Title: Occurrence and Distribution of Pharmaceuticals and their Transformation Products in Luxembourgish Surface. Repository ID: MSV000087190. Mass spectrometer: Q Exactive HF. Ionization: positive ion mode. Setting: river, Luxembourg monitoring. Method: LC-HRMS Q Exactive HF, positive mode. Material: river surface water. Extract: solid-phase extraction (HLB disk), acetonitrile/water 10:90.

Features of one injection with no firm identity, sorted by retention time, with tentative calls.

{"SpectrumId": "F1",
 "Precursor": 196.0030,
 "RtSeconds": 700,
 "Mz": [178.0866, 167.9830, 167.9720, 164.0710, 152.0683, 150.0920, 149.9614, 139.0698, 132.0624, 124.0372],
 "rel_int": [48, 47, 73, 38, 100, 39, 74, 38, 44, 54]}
Reads as iron adduct ion (FeC4H12O5+). A better scan would help confirm this. Confidence 0.95.

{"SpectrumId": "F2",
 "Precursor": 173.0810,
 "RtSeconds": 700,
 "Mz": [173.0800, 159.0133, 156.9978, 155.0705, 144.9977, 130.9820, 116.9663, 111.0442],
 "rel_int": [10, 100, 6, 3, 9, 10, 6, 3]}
Best ion formula, uncertain: C8H13O4+. The call may need more than this one scan. Some main peaks are unassigned, so the spectrum may be mixed.

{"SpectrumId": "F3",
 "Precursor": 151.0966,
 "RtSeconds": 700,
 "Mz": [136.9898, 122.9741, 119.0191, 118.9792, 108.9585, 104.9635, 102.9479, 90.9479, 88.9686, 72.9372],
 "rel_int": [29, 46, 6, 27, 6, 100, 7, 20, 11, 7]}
C6H15O4+; most likely C6H14O4 as [M+H]+. No structure assigned. Some main peaks are unassigned, so the spectrum may be mixed.

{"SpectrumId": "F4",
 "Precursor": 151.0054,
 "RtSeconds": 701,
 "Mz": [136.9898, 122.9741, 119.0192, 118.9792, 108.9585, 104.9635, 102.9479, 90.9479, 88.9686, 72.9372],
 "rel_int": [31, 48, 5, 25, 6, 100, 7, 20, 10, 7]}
Reads as inorganic or metal-containing ion. Confidence 0.80.

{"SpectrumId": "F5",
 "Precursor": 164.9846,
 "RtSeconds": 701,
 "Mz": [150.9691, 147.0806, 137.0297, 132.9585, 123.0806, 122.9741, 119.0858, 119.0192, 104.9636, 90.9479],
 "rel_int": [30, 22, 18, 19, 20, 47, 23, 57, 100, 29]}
Reads as iron adduct ion (FeC3H9O4+). A better scan would help confirm this. Confidence 0.95.

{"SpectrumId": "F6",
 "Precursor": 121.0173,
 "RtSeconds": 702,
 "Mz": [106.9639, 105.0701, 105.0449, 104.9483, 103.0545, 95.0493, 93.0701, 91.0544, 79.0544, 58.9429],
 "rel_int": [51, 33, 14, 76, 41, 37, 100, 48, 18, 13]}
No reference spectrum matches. Formula: undetermined.

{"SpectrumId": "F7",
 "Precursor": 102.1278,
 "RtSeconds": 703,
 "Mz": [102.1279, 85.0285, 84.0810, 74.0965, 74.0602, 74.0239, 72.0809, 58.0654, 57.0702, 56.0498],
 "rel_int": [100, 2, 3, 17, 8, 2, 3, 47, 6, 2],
 "annotation": ["C6H16N+ (precursor)", "", "", "C4H12N+ loss of C2H4", "", "", "C4H10N+ loss of C2H6", "C3H8N+ loss of C3H8", "C4H9+ loss of C2H7N", ""]}
[M+H]+ of C6H15N; best candidate, uncertain: Triethylamine, CCN(CC)CC. Class: Organonitrogen compounds. Confidence 0.54.
Ranked candidates for C6H15N [M+H]+: Triethylamine, CCN(CC)CC: 0.54; other: 0.46

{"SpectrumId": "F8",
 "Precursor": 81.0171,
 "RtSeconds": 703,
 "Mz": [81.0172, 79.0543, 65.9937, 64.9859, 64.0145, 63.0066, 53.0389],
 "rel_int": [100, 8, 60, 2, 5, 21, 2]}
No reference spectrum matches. Formula: undetermined. Mass differences fit H2O to 63.0066.

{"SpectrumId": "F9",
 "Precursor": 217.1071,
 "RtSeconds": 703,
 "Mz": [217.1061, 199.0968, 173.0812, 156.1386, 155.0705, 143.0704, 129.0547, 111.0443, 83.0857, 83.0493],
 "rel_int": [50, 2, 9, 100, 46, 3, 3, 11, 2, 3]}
Ion formula C10H17O5+; adduct and structure open. A better scan would help confirm this.

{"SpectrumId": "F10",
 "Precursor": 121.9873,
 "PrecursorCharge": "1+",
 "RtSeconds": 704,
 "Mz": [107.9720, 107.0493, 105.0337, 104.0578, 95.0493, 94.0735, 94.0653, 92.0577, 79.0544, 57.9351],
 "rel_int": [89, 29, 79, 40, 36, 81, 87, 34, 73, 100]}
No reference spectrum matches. Formula: undetermined.

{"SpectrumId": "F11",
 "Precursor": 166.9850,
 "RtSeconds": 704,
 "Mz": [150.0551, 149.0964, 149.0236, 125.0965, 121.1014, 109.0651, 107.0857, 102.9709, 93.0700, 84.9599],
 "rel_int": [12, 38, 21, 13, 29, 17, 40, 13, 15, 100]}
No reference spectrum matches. Formula: undetermined.

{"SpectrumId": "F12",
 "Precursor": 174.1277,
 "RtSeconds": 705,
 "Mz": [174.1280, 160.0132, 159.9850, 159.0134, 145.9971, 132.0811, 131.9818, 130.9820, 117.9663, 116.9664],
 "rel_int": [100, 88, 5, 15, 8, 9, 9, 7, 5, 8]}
Best ion formula, uncertain: C12H16N+. Another ion of the same compound would help confirm this.

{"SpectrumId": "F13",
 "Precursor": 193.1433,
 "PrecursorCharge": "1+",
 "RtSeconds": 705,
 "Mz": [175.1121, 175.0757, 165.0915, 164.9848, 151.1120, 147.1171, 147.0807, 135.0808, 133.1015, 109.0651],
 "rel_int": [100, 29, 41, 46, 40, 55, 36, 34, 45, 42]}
Ion formula C9H21O4+; adduct and structure open. A better scan would help confirm this.

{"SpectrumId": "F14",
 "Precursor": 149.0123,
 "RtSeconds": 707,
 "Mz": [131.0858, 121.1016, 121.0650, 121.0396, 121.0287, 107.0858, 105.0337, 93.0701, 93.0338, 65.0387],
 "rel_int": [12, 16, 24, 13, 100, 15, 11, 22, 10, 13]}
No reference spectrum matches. Formula: undetermined.

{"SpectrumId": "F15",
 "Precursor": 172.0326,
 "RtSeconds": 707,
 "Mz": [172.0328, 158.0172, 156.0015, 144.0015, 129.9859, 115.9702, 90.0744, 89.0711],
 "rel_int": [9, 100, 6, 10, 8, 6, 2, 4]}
Reads as metal adduct ion. Confidence 0.56.

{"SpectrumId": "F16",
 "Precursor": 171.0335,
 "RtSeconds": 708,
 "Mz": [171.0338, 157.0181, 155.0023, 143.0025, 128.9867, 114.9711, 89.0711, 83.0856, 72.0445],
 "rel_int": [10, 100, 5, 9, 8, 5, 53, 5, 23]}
Reads as calcium adduct ion (CaC7H10NNa+). Confidence 0.72.

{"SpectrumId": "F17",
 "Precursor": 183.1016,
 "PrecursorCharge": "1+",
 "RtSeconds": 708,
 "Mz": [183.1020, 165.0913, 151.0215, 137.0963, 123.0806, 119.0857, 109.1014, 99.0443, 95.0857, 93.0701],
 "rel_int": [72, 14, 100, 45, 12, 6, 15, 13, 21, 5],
 "annotation": ["C10H15O3+ (precursor)", "C10H13O2+ loss of H2O", "", "C9H13O+ loss of CH2O2", "C8H11O+ loss of C2H4O2", "C9H11+ loss of CH2O2 + H2O", "C8H13+ loss of C2H2O3", "C5H7O2+ loss of C5H8O", "C7H11+ loss of C3H4O3", "C7H9+ loss of C3H6O3"]}
C10H15O3+; most likely C10H14O3 as [M+H]+. No structure assigned. Confidence 0.86.
Ranked candidates for C10H14O3 [M+H]+: 5-oxo-1,2-campholide, CC12CC(=O)C(CC(=O)O1)C2(C)C: 0.05; C=C(C)C1CCC2OC(=O)CC2O1: 0.04; 2,2,3-trimethyl-4,8-dioxatricyclo[4.2.1.03,7]nonan-5-one, CC1(C)C2CC3C(=O)OC1(C)C3O2: 0.03; other: 0.88

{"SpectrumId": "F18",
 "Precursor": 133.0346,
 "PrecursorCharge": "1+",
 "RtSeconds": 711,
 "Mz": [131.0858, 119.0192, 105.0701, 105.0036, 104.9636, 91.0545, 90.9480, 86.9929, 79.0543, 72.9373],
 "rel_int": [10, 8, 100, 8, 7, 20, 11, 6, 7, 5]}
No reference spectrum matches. Formula: undetermined.

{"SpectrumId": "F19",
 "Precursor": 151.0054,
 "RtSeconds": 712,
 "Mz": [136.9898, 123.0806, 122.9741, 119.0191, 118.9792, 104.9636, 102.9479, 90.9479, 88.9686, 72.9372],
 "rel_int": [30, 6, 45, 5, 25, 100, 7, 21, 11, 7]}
Reads as inorganic or metal-containing ion. Confidence 0.80.

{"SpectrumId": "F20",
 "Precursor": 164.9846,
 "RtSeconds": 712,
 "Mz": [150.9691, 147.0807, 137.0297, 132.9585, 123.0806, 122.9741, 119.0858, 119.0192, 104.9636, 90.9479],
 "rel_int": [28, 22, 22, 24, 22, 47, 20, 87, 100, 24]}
Reads as iron adduct ion (FeC3H9O4+). A better scan would help confirm this. Confidence 0.95.

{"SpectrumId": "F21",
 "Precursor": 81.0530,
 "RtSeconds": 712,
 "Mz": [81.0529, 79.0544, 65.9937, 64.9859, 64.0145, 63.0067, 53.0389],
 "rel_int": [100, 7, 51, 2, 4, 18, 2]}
Best ion formula, uncertain: C5H6N+. What was isolated is the M+1 isotope of that ion.

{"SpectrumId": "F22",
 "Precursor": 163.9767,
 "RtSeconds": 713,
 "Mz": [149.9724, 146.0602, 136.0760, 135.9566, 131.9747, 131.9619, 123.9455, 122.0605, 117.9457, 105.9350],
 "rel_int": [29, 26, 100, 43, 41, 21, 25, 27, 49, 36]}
Reads as iron adduct ion (FeC3H8O4+). A better scan would help confirm this. Confidence 0.94.

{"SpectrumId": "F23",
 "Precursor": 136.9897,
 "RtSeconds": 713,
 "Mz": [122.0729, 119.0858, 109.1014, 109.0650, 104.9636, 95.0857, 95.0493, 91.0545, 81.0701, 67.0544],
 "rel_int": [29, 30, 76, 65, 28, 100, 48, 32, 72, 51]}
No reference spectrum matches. Formula: undetermined. Mass differences fit CH4O to 104.9636.

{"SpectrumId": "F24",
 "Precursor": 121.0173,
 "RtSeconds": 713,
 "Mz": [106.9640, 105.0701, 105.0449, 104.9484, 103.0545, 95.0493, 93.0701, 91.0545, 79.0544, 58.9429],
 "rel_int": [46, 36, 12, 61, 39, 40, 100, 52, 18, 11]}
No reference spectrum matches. Formula: undetermined.

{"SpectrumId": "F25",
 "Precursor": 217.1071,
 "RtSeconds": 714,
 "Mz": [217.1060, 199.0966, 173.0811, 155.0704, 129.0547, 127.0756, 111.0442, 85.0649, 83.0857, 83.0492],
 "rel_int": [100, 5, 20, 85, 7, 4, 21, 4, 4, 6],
 "annotation": ["C10H17O5+ (precursor)", "C10H15O4+ loss of H2O", "C8H13O4+ loss of C2H4O", "C8H11O3+ loss of C2H6O2", "C6H9O3+ loss of C4H8O2", "C7H11O2+ loss of C3H6O3", "C6H7O2+", "C5H9O+", "C6H11+", "C5H7O+"]}
[M+H]+ of C10H16O5; a weak lead is Lactone G (AA-DEG), O=C1CCCCC(=O)OCCOCCO1 or something close to it. Confidence 0.60.
Ranked candidates for C10H16O5 [M+H]+: Lactone G (AA-DEG), O=C1CCCCC(=O)OCCOCCO1: 0.46; other: 0.54

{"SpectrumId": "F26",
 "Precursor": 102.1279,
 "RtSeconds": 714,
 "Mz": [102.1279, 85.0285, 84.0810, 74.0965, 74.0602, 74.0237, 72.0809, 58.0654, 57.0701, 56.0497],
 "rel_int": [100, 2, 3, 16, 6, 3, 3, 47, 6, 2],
 "annotation": ["C6H16N+ (precursor)", "", "", "C4H12N+ loss of C2H4", "", "", "C4H10N+ loss of C2H6", "C3H8N+ loss of C3H8", "C4H9+ loss of C2H7N", ""]}
[M+H]+ of C6H15N; best candidate, uncertain: Triethylamine, CCN(CC)CC. Class: Organonitrogen compounds. Confidence 0.54.
Ranked candidates for C6H15N [M+H]+: Triethylamine, CCN(CC)CC: 0.54; other: 0.46

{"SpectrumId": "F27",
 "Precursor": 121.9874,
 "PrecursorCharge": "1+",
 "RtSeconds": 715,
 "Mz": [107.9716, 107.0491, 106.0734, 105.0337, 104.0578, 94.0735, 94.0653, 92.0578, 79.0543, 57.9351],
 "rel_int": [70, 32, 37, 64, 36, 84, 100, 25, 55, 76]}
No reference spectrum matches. Formula: undetermined.

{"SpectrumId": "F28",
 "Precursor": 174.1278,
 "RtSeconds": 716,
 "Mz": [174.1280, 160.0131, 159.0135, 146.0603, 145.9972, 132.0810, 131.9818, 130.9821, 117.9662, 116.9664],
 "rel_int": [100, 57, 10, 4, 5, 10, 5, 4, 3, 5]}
Best ion formula, uncertain: C12H16N+. Another ion of the same compound would help confirm this.

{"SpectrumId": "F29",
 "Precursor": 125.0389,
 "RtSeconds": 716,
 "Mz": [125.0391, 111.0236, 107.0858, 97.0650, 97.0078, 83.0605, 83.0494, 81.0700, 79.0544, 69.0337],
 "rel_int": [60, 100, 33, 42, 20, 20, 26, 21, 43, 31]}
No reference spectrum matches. Formula: undetermined. Mass differences fit C2H4 to 97.0078.

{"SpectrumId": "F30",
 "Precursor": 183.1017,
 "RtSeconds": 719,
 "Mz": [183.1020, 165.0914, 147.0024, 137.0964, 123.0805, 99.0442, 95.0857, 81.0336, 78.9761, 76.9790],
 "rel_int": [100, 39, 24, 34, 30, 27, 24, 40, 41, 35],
 "annotation": ["C10H15O3+ (precursor)", "C10H13O2+ loss of H2O", "", "C9H13O+ loss of CH2O2", "C8H11O+ loss of C2H4O2", "C5H7O2+ loss of C5H8O", "C7H11+ loss of C3H4O3", "C5H5O+", "", ""]}
C10H15O3+; most likely C10H14O3 as [M+H]+. No structure assigned. Confidence 0.82.

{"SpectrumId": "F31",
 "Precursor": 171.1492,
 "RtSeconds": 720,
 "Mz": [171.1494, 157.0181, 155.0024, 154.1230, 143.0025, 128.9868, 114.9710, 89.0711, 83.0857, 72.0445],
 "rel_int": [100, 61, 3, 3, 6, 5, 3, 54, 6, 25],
 "annotation": ["C9H19N2O+ (precursor)", "", "", "C9H16NO+ loss of NH3", "", "", "", "C3H9N2O+ loss of C6H10", "C6H11+ loss of C3H8N2O", "C3H6NO+ loss of C6H13N"]}
Best ion formula, uncertain: C9H19N2O+. Confidence 0.75.

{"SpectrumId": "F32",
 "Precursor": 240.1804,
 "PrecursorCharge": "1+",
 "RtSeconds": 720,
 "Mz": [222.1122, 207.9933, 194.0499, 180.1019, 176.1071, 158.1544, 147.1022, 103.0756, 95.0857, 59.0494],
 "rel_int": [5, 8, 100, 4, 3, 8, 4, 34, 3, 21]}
Ion formula C10H26NO5+; adduct and structure open.

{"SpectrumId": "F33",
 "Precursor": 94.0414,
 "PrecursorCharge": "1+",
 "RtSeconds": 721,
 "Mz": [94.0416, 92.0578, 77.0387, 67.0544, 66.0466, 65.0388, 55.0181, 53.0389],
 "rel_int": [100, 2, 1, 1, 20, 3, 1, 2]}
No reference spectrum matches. Formula: undetermined. Mass differences fit CO to 66.0466. Small ions: 77.0387 C6H5+, 65.0388 C5H5+, 53.0389 C4H5+.

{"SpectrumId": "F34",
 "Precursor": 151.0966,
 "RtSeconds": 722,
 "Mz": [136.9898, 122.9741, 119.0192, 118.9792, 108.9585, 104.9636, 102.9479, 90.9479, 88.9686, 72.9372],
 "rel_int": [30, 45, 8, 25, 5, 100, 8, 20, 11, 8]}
C6H15O4+; most likely C6H14O4 as [M+H]+. No structure assigned. Some main peaks are unassigned, so the spectrum may be mixed.
